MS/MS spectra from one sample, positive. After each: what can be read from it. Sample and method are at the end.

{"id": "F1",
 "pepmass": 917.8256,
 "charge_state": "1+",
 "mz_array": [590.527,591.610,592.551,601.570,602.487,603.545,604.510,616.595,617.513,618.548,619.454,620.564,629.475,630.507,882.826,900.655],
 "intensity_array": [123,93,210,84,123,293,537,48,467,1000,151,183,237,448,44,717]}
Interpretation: Ion formula probably C57H109N2O6+. This ion alone may not settle the call. (p = 0.86). Elutes at 28.2 min.
Peak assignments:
  590.527 = C38H70O4+•
  603.545 = C38H71N2O3+
  617.513 = C39H69O5+
  618.548 = C39H72NO4+
  620.564 = C39H74NO4+

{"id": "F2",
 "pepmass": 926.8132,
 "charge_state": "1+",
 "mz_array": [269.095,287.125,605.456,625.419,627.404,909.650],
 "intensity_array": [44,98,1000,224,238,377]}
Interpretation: Ion formula probably C59H108NO6+. This scan alone may not settle the call. Much of the strong signal is not assigned to this ion. Elutes at 28.1 min.

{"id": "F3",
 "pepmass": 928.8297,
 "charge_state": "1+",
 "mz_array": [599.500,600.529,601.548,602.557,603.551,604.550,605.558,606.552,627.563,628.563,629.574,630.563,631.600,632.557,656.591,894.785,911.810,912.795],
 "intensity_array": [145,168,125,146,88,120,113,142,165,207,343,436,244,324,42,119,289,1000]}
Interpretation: Composition C59H110NO6+; not identified further. Elutes at 28.2 min.

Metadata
Organism or sample type: Homo sapiens
Instrument: LTQ Velos ETD
Preparation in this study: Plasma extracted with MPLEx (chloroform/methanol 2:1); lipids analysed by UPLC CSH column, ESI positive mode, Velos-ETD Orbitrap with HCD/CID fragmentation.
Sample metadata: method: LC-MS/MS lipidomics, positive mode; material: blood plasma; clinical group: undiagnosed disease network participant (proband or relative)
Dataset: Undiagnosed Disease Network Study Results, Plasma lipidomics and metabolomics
